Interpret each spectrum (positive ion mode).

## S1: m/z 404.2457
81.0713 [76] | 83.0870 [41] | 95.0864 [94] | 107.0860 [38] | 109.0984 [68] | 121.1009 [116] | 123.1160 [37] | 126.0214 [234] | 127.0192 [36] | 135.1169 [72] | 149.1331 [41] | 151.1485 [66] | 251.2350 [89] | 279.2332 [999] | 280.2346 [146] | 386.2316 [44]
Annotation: Best ion formula, uncertain: C20H38NO5S+. A better scan would help confirm this. Retention 346 s.

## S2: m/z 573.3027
85.1024 [21] | 95.0851 [11] | 97.1016 [11] | 98.9849 [35] | 123.1171 [12] | 155.0098 [168] [C3H8O5P+] | 173.0176 [44] | 239.2357 [36] | 261.0348 [44] | 262.0392 [11] | 313.2733 [999] [C19H37O3+] | 314.2771 [225] | 315.2770 [21] | 317.0654 [15] | 335.0735 [36] | 393.2380 [19]
Annotation: Probably LPI 16:0, C25H49O12P, as [M+H]+. Estimated probability 0.90. Retention 374 s.

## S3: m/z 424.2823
155.0079 [43] | 252.2680 [999] [C17H34N+] | 253.2701 [130] | 270.2793 [166] [C17H36NO+] | 271.2828 [69] | 331.2137 [45] | 350.2487 [64] | 424.2841 [53] [C20H43NO6P+ precursor]
Annotation: Probably LPE O-15:1, C20H42NO6P, as [M+H]+. Estimated probability 0.90. Retention 379 s.

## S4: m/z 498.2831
85.1014 [19] | 88.0416 [33] | 95.0873 [14] | 97.1014 [13] | 98.9842 [104] [H4O4P+] | 106.0514 [41] | 109.1027 [15] | 123.1165 [12] | 155.0098 [129] [C3H8O5P+] | 173.0208 [88] [C3H10O6P+] | 184.0723 [36] | 239.2364 [37] | 257.2488 [18] | 280.2590 [22] | 313.2742 [999] [C19H37O3+] | 314.2770 [174] | 315.2803 [37] | 326.2691 [120] [C19H36NO3+] | 327.2739 [29] | 393.2425 [40] | 394.2431 [13] | 457.2322 [17]
Annotation: Probably LPS 16:0, C22H44NO9P, as [M+H]+. Estimated probability 0.76. Retention 380 s.

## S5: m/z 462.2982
81.0719 [28] | 95.0857 [54] [C7H11+] | 105.0686 [26] | 107.0860 [23] | 109.1003 [46] [C8H13+] | 121.1020 [37] | 123.1166 [35] | 135.1179 [37] | 147.1166 [25] | 149.0967 [36] | 149.1277 [25] | 155.0096 [121] [C3H8O5P+] | 192.0473 [37] | 290.2843 [999] [C20H36N+] | 291.2870 [228] | 292.2911 [34] | 308.2947 [387] [C20H38NO+] | 309.2967 [98] | 388.2641 [121] | 444.2886 [67] [C23H43NO5P+ (loss of H2O)] | 445.2929 [24] | 462.2974 [165] [C23H45NO6P+ precursor]
Annotation: Probably LPE O-18:3, C23H44NO6P, as [M+H]+. Estimated probability 0.84. Retention 385 s.

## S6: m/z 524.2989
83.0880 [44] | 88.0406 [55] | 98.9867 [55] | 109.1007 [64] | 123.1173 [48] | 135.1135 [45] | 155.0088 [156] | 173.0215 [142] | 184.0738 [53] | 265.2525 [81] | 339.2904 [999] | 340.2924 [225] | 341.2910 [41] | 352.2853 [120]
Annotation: A weak lead: LPS 18:1, C24H46NO9P, [M+H]+. Retention 391 s.

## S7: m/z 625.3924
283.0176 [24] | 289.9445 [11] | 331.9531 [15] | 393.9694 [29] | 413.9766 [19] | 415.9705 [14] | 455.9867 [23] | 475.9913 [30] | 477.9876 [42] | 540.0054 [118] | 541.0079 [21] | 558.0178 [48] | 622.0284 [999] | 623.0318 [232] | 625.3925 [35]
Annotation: Ion formula C32H58NaO10+; adduct and structure open. This ion alone may not settle the call. Much of the strong signal is not assigned to this ion. Retention 404 s.

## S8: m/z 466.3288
83.0868 [23] | 84.0811 [21] | 95.0847 [42] [C7H11+] | 97.1020 [39] | 98.9848 [88] [H4O4P+] | 111.1166 [32] | 142.0267 [35] | 155.0087 [132] | 173.0204 [52] [C3H10O6P+] | 292.2998 [999] [C20H38N+] | 293.3046 [205] | 294.3054 [24] | 296.2939 [58] [C19H38NO+] | 310.3094 [237] [C20H40NO+] | 311.3131 [83] | 327.2888 [428] [C20H39O3+] | 328.2936 [94] | 390.2751 [82] [C20H41NO4P+ (loss of C3H8O2)] | 446.3043 [46] | 447.3043 [35] | 464.1881 [21] | 464.3144 [123]
Annotation: Probably LPE O-18:1, C23H48NO6P, as [M+H]+. Estimated probability 0.87. Retention 405 s.

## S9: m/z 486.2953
136.9319 [76] | 154.9413 [48] | 172.9499 [78] | 176.9923 [432] [C3H7NaO5P+] | 190.9631 [38] | 210.9692 [58] | 228.9784 [85] | 246.9856 [36] | 292.2988 [82] [C20H38N+] | 310.3126 [44] | 363.2867 [41] [C21H40NaO3+] | 425.2440 [87] | 443.2543 [999] [C21H41NaO6P+ (loss of C2H5N)] | 444.2531 [177] | 445.2570 [63] | 459.2174 [286] | 477.2294 [64] | 478.2393 [49] | 486.2982 [138] [C23H46NNaO6P+ precursor]
Annotation: A weak lead: LPE O-18:2, C23H46NO6P, [M+Na]+. Estimated probability 0.61. Retention 407 s.

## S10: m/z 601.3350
95.0862 [13] | 98.9846 [37] | 109.0289 [10] | 109.1015 [10] | 155.0104 [120] [C3H8O5P+] | 173.0203 [29] | 261.0366 [33] | 267.2675 [26] | 317.0630 [15] | 335.0735 [31] | 341.3049 [999] [C21H41O3+] | 342.3085 [242] | 343.3116 [34] | 421.2715 [13]
Annotation: Probably LPI 18:0, C27H53O12P, as [M+H]+. Estimated probability 0.78. Retention 411 s.

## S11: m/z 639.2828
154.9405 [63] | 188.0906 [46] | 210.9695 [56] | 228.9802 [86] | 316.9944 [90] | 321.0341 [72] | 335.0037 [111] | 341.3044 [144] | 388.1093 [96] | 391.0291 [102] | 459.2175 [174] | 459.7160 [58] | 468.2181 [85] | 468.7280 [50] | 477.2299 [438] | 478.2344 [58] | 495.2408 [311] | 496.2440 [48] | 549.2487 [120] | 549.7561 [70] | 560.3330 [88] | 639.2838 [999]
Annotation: Neutral losses: C6H10O5 to 477.2299, C6H12O6 to 459.2175. Formula: undetermined. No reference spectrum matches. Retention 412 s.

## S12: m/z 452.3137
120.0121 [67] | 120.9945 [48] | 121.1013 [33] | 138.0206 [118] | 149.1345 [47] | 155.0113 [53] | 162.0221 [134] | 280.2998 [999] [C19H38N+] | 281.3033 [223] | 298.3112 [215] [C19H40NO+] | 299.3160 [77] | 378.2734 [60] | 434.3052 [45] | 452.3127 [131] [C22H47NO6P+ precursor]
Annotation: A weak lead: LPE O-17:1, C22H46NO6P, [M+H]+. Estimated probability 0.62. Retention 415 s.

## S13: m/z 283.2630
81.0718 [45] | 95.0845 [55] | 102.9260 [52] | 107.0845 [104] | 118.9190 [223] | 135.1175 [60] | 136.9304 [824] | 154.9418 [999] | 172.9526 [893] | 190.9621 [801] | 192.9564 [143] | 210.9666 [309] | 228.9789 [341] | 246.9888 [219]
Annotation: Ion formula C18H35O2+; adduct and structure open. A better scan would help confirm this. Much of the strong signal is not assigned to this ion. Retention 424 s.

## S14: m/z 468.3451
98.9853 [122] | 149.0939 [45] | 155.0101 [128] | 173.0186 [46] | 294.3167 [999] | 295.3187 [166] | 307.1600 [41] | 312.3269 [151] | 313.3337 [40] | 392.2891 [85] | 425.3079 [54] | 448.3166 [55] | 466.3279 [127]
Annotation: Ion formula C23H51NO6P+; adduct and structure open. A better scan would help confirm this. Retention 433 s.

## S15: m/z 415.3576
123.0805 [51] [C8H11O+] | 151.0748 [999] [C9H11O2+] | 152.0776 [129] | 159.0779 [22] | 165.0898 [75] | 177.0887 [63] | 191.1064 [266] [C12H15O2+] | 192.1070 [31] | 205.1213 [44] [C13H17O2+] | 339.2199 [32] | 355.2107 [23] | 357.2244 [38]
Annotation: C28H47O2+; most likely C28H46O2 as [M+H]+. No structure assigned. Class: Prenol lipids. Estimated probability 0.70. Retention 433 s.
Candidates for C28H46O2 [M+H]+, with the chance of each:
  CC(C)=CCCC(C)CCCC(C)CCCC1(C)CCc2cc(O)c(C)c(C)c2O1 0.15
  CC(C)=CCCC(C)CCCC(C)CCCC1(C)CCc2c(C)c(O)cc(C)c2O1 0.13
  other 0.72

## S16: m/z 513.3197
98.9842 [53] [H4O4P+] | 109.1018 [19] | 155.0122 [107] | 173.0212 [58] [C3H10O6P+] | 247.0588 [20] | 267.2716 [27] | 285.2779 [25] | 341.3046 [999] [C21H41O3+] | 342.3089 [226] | 510.2942 [26] | 511.2976 [32]
Annotation: Probably LPG 18:0, C24H49O9P, as [M+H]+. Estimated probability 0.74. Retention 438 s.

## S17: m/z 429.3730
137.0988 [46] | 165.0900 [999] [C10H13O2+] | 166.0935 [157] | 205.1217 [103] [C13H17O2+]
Annotation: Best ion formula, uncertain: C29H49O2+. A better scan would help confirm this. Estimated probability 0.69. Retention 444 s.

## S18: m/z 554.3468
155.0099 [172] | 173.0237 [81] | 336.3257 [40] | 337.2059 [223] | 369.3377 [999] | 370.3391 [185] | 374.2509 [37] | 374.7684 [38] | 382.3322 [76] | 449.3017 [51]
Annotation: Best ion formula, uncertain: C26H53NO9P+. A better scan would help confirm this. Retention 458 s.

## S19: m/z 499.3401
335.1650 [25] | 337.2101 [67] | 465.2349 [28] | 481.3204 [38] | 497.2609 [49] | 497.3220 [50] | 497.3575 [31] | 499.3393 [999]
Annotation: Best ion formula, uncertain: C29H48NaO5+. A better scan would help confirm this. Retention 486 s.

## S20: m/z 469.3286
172.0494 [117] [C9H9NaO2+•] | 173.0578 [53] [C9H10NaO2+] | 187.0364 [39] [C9H8NaO3+] | 213.0890 [79] [C12H14NaO2+] | 319.2601 [329] [C19H36NaO2+] | 320.2650 [74] | 321.2658 [29] | 466.5321 [41] | 467.3123 [128] | 469.3273 [999] [C28H46NaO4+ precursor]
Annotation: Best ion formula, uncertain: C28H46NaO4+. This ion alone may not settle the call. Estimated probability 0.51. Retention 505 s.

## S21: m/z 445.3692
97.1019 [30] | 149.0947 [109] | 163.1115 [30] | 164.0825 [109] [C10H12O2+•] | 165.0907 [999] [C10H13O2+] | 166.0941 [111] | 175.1118 [34] | 177.0905 [73] [C11H13O2+] | 185.1318 [35] | 187.1098 [39] | 189.0912 [34] | 189.1267 [31] | 191.1060 [106] [C12H15O2+] | 203.1075 [49] | 205.1215 [230] [C13H17O2+] | 206.1279 [30] | 219.1374 [62] [C14H19O2+] | 231.1362 [47] | 427.3590 [68] | 428.3634 [138] [C29H48O2+•] | 429.3698 [49] | 442.3740 [42]
Annotation: C29H49O3+; most likely C29H48O3 as [M+H]+. No structure assigned. Class: Prenol lipids. Estimated probability 0.85. Retention 536 s.
Candidates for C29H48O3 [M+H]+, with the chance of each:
  Cc1c(C)c2c(c(C)c1O)CC(=O)C(C)(CCCC(C)CCCC(C)CCCC(C)C)O2 0.17
  Cc1c(C)c2c(c(C)c1O)CCC(C)(CCCC(C)CCCC(C)CCCC1(C)CO1)O2 (in silico) 0.06
  other 0.77

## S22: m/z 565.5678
281.2959 [144] [C18H37N2+] | 282.2798 [999] [C18H36NO+] | 283.2833 [175] | 299.3069 [270] | 300.3083 [69] | 309.3235 [129] | 310.3113 [983] [C20H40NO+] | 311.3117 [235] | 327.3389 [310] | 563.3840 [42] | 565.5650 [91] [C36H73N2O2+ precursor]
Annotation: Best ion formula, uncertain: C36H73N2O2+. The call may need more than this one scan. Estimated probability 0.81. Retention 570 s.
Candidates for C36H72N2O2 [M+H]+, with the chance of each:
  N-[2-(hexadecanoylamino)ethyl]octadecanamide, CCCCCCCCCCCCCCCCCC(=O)NCCNC(=O)CCCCCCCCCCCCCCC 0.11
  CCCCCCCCCCCCCCCC(=O)NCCN(CC)C(=O)CCCCCCCCCCCCCCC (in silico) 0.05
  other 0.84

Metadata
Source: Mus musculus
Mass spectrometer: impact
Method: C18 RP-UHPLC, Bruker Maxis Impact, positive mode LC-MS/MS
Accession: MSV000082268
